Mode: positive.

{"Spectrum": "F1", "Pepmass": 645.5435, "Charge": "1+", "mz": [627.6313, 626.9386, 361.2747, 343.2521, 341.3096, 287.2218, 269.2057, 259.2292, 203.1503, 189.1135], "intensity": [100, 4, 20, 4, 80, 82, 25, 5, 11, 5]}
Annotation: Ion formula C41H73O5+; adduct and structure open. This scan alone may not settle the call. Some main peaks are unassigned, so the spectrum may be mixed. Eluted at 3742 s.

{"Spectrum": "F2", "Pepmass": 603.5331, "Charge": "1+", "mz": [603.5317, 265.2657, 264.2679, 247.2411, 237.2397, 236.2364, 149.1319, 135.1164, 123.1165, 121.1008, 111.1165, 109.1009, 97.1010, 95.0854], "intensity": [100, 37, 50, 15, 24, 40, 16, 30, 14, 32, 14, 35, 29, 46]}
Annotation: Ion formula C39H71O4+; adduct and structure open. Likely class: Glycerolipids. This scan alone may not settle the call. Eluted at 3742 s.

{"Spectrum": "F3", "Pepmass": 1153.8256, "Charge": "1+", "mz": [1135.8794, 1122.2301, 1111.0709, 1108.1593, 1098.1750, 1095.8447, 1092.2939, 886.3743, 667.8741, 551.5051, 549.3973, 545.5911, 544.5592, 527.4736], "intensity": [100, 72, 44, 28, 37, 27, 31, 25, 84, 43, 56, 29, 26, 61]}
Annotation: Ion formula probably C60H117N2O18+. This ion alone may not settle the call. Some main peaks are unassigned, so the spectrum may be mixed. Eluted at 3745 s.

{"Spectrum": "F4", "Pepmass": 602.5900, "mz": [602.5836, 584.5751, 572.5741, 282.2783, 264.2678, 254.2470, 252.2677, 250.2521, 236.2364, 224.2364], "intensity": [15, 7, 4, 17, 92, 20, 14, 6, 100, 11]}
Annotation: C40H76NO2+; most likely C40H77NO3 as [M+H-H2O]+. No structure assigned. Likely class: Sphingolipids. Eluted at 3745 s.

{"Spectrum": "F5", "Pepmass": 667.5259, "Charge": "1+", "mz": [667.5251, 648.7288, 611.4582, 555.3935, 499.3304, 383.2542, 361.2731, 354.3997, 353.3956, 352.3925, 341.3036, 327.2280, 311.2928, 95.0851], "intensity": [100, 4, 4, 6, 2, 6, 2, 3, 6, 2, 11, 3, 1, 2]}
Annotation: C41H72NaO5+; most likely C41H72O5 as [M+Na]+. No structure assigned. Likely class: Glycerolipids. Eluted at 3749 s.

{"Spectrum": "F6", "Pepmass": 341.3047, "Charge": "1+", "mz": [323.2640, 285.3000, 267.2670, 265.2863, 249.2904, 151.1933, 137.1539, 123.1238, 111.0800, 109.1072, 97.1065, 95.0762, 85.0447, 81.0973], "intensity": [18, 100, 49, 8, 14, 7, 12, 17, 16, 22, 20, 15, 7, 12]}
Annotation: Ion formula C21H41O3+; adduct and structure open. This scan alone may not settle the call. Eluted at 3754 s.

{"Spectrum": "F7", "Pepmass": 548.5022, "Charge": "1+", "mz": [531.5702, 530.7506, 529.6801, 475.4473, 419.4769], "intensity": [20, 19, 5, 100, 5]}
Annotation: Ion formula probably C35H66NO3+. This scan alone may not settle the call. Eluted at 3765 s.

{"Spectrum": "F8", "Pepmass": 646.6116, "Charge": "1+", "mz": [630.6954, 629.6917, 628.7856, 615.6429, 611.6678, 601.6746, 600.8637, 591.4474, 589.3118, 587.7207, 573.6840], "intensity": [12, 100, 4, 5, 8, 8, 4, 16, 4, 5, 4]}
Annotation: Ion formula probably C42H80NO3+. This scan alone may not settle the call. Eluted at 3768 s.

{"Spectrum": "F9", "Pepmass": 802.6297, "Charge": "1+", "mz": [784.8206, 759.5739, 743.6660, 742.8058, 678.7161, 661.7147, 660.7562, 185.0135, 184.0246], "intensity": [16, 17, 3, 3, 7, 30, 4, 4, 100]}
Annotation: C45H89NO8P+; most likely C45H88NO8P as [M+H]+. No structure assigned. Likely class: Glycerophospholipids. This scan alone may not settle the call. Eluted at 3769 s.

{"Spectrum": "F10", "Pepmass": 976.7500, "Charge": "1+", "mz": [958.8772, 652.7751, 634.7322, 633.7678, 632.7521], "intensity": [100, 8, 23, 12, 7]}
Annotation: Ion formula probably C54H104NO13+. What was isolated is the M+2 isotope of that ion. Eluted at 3773 s.

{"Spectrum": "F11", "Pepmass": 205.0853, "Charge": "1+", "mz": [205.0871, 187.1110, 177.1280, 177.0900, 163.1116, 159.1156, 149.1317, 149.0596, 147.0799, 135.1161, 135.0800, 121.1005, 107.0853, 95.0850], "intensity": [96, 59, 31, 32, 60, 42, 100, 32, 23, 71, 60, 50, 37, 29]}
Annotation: Losses from the precursor: CO to 177.0900. Ion formula C12H13O3+; adduct and structure open. Eluted at 3774 s.

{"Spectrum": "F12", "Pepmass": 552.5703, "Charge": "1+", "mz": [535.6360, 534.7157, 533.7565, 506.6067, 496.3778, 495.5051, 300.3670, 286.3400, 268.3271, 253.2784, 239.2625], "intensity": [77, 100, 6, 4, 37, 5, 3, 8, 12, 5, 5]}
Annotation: Ion formula probably C36H74NO2+. This scan alone may not settle the call. Eluted at 3775 s.

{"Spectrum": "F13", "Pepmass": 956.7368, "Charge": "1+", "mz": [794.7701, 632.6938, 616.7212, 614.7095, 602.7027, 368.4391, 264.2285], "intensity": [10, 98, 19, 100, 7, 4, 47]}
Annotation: Ion formula C54H102NO12+; adduct and structure open. This scan alone may not settle the call. Eluted at 3779 s.

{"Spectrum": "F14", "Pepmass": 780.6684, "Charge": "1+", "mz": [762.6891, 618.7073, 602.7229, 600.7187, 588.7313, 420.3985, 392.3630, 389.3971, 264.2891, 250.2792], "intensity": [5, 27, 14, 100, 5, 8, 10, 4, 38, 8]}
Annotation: Ion formula C47H90NO7+; adduct and structure open. This scan alone may not settle the call. Some main peaks are unassigned, so the spectrum may be mixed. Eluted at 3787 s.

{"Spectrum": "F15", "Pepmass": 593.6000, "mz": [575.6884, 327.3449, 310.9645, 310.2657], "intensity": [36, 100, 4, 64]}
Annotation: Ion formula C38H77N2O2+; adduct and structure open. This scan alone may not settle the call. Some main peaks are unassigned, so the spectrum may be mixed. Eluted at 3787 s.

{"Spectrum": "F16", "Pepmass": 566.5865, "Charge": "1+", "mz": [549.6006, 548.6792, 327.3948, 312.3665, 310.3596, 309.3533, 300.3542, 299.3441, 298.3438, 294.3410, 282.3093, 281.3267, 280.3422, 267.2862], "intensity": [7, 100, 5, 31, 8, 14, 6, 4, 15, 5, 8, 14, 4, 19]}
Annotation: Ion formula C37H76NO2+; adduct and structure open. This scan alone may not settle the call. Eluted at 3791 s.

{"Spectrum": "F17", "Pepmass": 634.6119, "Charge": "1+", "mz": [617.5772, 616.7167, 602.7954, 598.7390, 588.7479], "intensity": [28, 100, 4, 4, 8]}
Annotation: Ion formula C41H80NO3+; adduct and structure open. This scan alone may not settle the call. Eluted at 3798 s.

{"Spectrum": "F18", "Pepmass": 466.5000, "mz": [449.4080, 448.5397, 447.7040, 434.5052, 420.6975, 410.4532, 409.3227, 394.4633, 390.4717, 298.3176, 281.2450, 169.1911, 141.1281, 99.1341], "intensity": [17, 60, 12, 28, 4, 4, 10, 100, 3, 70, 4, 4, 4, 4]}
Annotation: Ion formula probably C31H64NO+. This scan alone may not settle the call. Some main peaks are unassigned, so the spectrum may be mixed. Eluted at 3799 s.

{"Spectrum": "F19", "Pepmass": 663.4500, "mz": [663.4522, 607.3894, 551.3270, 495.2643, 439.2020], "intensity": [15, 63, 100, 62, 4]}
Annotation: Losses from the precursor: C4H8 to 607.3894. [M+H]+ of C42H63O4P; probably Tris(2,4-di-tert-butylphenyl)phosphate, CC(C)(C)c1ccc(OP(=O)(Oc2ccc(C(C)(C)C)cc2C(C)(C)C)Oc2ccc(C(C)(C)C)cc2C(C)(C)C)c(C(C)(C)C)c1 or a near isomer. Likely class: Organic phosphoric acids and derivatives. Eluted at 3805 s.
Possible structures for C42H63O4P [M+H]+ (probability): Tris(2,4-di-tert-butylphenyl)phosphate, CC(C)(C)c1ccc(OP(=O)(Oc2ccc(C(C)(C)C)cc2C(C)(C)C)Oc2ccc(C(C)(C)C)cc2C(C)(C)C)c(C(C)(C)C)c1 (0.40); tris(3,5-ditert-butylphenyl) phosphate, CC(C)(C)c1cc(OP(=O)(Oc2cc(C(C)(C)C)cc(C(C)(C)C)c2)Oc2cc(C(C)(C)C)cc(C(C)(C)C)c2)cc(C(C)(C)C)c1 (0.04); other (0.56)

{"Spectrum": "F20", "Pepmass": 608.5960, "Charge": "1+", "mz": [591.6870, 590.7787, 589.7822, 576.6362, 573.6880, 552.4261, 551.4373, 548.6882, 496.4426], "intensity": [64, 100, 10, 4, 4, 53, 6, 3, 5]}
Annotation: Ion formula probably C39H78NO3+. This scan alone may not settle the call. Eluted at 3811 s.

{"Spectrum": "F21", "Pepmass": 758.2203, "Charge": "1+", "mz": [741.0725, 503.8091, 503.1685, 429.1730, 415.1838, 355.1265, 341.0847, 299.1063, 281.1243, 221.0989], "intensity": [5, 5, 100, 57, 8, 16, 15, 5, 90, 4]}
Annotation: Likely siloxane background ion. This scan alone may not settle the call. Eluted at 3812 s.

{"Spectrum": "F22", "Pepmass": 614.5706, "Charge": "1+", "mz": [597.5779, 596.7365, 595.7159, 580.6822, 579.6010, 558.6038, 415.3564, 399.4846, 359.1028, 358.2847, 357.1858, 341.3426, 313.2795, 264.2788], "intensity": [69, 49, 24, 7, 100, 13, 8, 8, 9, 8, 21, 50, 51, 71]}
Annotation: Ion formula probably C37H76NO5+. Eluted at 3823 s.

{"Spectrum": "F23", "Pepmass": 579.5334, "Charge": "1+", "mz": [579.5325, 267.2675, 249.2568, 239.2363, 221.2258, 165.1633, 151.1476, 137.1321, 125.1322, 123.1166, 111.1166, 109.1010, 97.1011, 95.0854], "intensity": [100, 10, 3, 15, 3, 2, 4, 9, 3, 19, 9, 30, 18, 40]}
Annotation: Ion formula probably C37H71O4+. Eluted at 3823 s.

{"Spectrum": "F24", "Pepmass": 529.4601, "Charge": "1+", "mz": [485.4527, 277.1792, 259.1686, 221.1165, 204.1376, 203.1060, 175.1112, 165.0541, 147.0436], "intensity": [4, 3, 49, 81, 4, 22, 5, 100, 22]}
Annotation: [M+H]+ of C35H60O3; a weak lead is CCCCCCCCCCCCCCCCCCOC(=O)C=Cc1cc(C(C)(C)C)c(O)c(C(C)(C)C)c1 or something close to it. Likely class: Fatty Acyls. Eluted at 3824 s.
Possible structures for C35H60O3 [M+H]+ (probability): CCCCCCCCCCCCCCCCCCOC(=O)C=Cc1cc(C(C)(C)C)c(O)c(C(C)(C)C)c1 (0.40); other (0.60)

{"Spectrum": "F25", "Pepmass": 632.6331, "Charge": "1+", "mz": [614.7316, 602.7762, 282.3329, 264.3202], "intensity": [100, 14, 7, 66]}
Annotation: Ion formula C42H82NO2+; adduct and structure open. This scan alone may not settle the call. Some main peaks are unassigned, so the spectrum may be mixed. Eluted at 3828 s.

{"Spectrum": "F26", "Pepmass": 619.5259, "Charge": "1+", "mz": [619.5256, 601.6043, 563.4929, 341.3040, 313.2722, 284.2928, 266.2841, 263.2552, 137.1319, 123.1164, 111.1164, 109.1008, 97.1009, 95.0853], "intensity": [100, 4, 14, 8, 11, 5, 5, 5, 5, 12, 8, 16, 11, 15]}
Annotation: Ion formula probably C37H72NaO5+. Eluted at 3829 s.

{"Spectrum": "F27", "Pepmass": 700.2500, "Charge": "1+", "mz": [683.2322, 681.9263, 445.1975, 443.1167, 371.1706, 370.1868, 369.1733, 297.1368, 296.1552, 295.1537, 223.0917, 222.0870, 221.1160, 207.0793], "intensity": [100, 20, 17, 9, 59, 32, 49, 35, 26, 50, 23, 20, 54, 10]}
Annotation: Likely siloxane background ion. This scan alone may not settle the call. Eluted at 3832 s.

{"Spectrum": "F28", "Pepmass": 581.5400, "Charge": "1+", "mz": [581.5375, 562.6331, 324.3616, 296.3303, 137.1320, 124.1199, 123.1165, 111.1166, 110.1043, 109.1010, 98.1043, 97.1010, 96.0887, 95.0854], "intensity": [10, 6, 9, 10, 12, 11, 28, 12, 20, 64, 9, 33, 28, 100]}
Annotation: Fragments with one fitting formula: 137.1320 C10H17+, 123.1165 C9H15+, 111.1166 C8H15+, 109.1010 C8H13+, 97.1010 C7H13+, 95.0854 C7H11+. Formula: undetermined. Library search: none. Eluted at 3834 s.

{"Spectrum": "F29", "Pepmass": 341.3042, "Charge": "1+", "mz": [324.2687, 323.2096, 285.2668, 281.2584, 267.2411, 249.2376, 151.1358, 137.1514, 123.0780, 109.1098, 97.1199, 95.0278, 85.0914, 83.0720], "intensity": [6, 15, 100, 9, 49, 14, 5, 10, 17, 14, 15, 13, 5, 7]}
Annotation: Ion formula probably C21H41O3+. This scan alone may not settle the call. Eluted at 3836 s.

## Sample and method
Organism or sample type: Homo sapiens
MS platform: LTQ Orbitrap Velos
Treatment: icMERS-CoV infection
Material: primary lung fibroblasts
Time: 0 h
Method: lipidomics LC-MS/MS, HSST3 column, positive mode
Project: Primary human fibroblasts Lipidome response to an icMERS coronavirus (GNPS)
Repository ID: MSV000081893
